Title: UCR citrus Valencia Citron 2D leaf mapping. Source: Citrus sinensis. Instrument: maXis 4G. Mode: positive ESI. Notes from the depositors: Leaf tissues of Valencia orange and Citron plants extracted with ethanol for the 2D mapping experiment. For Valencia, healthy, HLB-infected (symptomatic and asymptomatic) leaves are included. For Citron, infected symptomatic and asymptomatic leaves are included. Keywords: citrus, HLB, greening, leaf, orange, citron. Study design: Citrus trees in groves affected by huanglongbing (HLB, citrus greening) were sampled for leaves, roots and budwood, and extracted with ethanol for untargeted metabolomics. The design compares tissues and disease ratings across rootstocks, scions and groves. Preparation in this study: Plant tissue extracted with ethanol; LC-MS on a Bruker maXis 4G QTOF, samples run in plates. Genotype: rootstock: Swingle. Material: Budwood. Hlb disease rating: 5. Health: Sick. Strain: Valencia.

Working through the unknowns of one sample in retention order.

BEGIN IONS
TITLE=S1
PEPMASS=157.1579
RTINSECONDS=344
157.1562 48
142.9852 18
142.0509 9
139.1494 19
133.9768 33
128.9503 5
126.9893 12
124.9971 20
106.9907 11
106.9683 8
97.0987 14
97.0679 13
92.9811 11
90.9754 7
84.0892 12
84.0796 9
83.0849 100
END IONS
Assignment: Tentatively Menthol(-), CC1CCC(C(C)C)C(O)C1 (C10H20O, [M+H]+).

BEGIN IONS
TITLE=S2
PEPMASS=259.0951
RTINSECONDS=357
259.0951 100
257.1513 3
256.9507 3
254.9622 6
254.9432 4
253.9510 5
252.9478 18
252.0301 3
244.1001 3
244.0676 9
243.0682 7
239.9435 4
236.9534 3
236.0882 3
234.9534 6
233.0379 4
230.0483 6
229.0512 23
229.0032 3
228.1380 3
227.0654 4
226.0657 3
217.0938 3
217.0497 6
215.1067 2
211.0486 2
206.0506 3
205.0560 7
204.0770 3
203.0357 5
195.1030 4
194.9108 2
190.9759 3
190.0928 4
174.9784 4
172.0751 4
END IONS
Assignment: Composition C15H15O4+; not identified further. A better scan would help confirm this.

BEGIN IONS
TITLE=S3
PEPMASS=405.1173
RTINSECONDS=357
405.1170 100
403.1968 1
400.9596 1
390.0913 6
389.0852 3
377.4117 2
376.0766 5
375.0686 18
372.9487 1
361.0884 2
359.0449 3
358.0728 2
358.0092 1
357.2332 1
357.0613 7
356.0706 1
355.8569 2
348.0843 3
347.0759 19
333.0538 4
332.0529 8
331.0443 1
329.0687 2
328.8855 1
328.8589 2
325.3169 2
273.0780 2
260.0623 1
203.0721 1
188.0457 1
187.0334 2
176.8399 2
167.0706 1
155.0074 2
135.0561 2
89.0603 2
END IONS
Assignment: Ion C20H21O9+, likely [M+H]+ of C20H20O9; structure open. Class: Flavonoids.
Fragment ions: 89.0603 C4H9O2+; 167.0706 C9H11O3+; 273.0780 C15H13O5+; 331.0443 C16H11O8+ loss of C4H10O; 347.0759 C17H15O8+ loss of C3H6O; 357.0613 C18H13O8+ loss of C2H8O; 361.0884 C18H17O8+ loss of C2H4O; 375.0686 C18H15O9+ loss of C2H6; 389.0852 C19H17O9+ loss of CH4; 405.1170 C20H21O9+ precursor

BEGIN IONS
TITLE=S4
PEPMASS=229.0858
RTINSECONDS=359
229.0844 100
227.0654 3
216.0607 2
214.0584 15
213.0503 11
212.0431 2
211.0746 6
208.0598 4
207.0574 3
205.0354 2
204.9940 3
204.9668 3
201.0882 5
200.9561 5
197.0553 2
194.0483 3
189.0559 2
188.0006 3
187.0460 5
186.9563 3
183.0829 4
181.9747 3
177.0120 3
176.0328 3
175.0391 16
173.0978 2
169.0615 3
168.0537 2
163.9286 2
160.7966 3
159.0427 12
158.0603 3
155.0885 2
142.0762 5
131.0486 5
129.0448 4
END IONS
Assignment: Composition C14H13O3+; not identified further.

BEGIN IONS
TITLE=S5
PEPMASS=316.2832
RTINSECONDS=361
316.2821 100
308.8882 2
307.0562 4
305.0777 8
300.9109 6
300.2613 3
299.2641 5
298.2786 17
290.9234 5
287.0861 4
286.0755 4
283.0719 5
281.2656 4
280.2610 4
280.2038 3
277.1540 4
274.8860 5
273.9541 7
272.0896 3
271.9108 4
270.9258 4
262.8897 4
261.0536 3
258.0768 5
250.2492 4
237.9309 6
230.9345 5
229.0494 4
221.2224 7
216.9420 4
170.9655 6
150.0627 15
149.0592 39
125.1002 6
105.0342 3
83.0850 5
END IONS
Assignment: Tentative composition C18H38NO3+. A better scan would help confirm this.

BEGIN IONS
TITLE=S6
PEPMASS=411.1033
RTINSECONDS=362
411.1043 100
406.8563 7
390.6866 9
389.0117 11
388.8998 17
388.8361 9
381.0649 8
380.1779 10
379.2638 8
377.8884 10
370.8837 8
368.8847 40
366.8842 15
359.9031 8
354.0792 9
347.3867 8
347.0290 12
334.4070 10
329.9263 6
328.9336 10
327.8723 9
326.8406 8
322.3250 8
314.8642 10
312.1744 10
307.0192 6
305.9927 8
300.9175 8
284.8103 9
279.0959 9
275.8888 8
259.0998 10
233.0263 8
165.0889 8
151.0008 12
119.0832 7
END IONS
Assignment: Tentative composition C20H20NaO8+. A better scan would help confirm this. Some main peaks are unassigned, so the spectrum may be mixed.

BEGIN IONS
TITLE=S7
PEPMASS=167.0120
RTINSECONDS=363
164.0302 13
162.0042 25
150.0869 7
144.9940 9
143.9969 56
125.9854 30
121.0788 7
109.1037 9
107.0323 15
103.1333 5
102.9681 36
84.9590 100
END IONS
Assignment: Reads as inorganic or metal-containing ion.

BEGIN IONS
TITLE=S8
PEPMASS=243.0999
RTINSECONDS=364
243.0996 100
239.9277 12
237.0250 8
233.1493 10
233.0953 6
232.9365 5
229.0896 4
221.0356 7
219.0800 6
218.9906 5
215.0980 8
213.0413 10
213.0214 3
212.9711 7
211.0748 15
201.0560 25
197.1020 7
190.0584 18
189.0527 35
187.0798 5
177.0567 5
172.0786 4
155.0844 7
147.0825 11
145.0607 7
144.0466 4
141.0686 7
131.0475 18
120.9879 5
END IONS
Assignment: Composition C15H15O3+; not identified further. A better scan would help confirm this.

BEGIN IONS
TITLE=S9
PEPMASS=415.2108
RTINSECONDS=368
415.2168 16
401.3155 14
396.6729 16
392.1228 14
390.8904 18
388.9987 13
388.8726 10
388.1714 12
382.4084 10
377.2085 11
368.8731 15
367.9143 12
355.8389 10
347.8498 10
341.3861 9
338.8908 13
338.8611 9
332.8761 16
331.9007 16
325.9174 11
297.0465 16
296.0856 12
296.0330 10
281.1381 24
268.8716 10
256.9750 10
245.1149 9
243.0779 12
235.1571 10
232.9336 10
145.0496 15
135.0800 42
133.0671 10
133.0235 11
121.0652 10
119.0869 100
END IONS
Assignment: Tentative composition C24H31O6+. Some main peaks are unassigned, so the spectrum may be mixed.

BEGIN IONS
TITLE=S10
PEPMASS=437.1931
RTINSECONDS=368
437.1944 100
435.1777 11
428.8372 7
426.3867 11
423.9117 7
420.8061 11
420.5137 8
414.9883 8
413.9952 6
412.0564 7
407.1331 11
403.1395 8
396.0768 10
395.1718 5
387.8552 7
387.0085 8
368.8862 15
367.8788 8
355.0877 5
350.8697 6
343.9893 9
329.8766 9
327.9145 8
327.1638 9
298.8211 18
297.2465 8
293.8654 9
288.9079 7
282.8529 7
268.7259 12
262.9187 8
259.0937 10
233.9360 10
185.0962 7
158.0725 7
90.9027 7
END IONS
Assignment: Tentative composition C24H30NaO6+. Another ion of the same compound would help confirm this.

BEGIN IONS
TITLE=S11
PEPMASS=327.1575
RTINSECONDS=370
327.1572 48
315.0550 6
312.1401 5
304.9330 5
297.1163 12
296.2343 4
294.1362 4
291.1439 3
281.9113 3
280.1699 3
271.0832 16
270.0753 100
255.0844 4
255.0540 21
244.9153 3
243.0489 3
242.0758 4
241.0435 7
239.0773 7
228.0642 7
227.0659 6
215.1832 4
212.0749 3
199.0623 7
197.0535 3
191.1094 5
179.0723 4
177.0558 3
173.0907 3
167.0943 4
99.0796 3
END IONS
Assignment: Tentative composition C20H23O4+. A better scan would help confirm this. Some main peaks are unassigned, so the spectrum may be mixed.

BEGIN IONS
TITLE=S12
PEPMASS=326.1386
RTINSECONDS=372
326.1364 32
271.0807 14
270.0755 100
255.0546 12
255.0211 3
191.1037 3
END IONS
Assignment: Ion C19H20NO4+, likely [M+H]+ of C19H19NO4; structure open. A better scan would help confirm this.
Possible structures for C19H19NO4 [M+H]+ (probability): Buxifoliadine C, COc1cc2[nH]c3c(O)cccc3c(=O)c2c(O)c1CC=C(C)C (0.10); Junosine, CC(C)=CCc1c(O)cc2c(c1O)c(=O)c1cccc(O)c1n2C (0.03); Glycocitrine-I, CC(C)=CCc1c(O)cc(O)c2c(=O)c3cccc(O)c3n(C)c12 (0.03); none of these (0.84)
Fragment ions: 270.0755 C15H12NO4+ loss of C4H8; 326.1364 C19H20NO4+ precursor

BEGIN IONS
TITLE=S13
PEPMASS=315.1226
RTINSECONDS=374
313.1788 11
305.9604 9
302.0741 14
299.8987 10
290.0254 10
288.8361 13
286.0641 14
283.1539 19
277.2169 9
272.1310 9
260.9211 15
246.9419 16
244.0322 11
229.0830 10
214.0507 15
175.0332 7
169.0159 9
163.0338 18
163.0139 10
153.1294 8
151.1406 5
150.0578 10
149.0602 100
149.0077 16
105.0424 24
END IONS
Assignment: Tentative composition C18H19O5+. A better scan would help confirm this. Some main peaks are unassigned, so the spectrum may be mixed.

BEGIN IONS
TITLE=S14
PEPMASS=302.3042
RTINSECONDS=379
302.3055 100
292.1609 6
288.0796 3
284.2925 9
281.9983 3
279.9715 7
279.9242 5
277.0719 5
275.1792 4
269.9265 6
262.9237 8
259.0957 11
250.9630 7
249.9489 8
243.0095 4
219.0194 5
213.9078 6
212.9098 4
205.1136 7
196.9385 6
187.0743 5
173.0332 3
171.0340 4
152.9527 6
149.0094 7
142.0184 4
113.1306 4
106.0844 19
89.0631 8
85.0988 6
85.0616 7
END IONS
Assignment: Tentative composition C18H40NO2+.

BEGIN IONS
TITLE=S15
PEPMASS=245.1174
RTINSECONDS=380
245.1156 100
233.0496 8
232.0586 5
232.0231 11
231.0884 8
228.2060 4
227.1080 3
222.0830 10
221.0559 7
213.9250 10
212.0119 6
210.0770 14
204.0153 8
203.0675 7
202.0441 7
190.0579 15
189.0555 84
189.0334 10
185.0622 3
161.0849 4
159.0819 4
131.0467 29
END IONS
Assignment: [M+H]+ of C15H16O3; a weak lead is Osthole, COc1ccc2ccc(=O)oc2c1CC=C(C)C or something close to it.

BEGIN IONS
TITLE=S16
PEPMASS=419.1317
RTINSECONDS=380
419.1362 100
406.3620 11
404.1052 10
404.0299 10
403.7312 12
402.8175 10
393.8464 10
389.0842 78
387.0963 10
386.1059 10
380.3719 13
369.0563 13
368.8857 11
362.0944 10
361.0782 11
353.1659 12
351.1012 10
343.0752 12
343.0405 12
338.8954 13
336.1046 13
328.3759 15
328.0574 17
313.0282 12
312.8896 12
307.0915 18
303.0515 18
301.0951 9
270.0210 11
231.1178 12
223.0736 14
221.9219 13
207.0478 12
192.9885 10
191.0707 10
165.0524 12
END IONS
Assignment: Composition C21H23O9+; not identified further. A better scan would help confirm this. Some main peaks are unassigned, so the spectrum may be mixed.
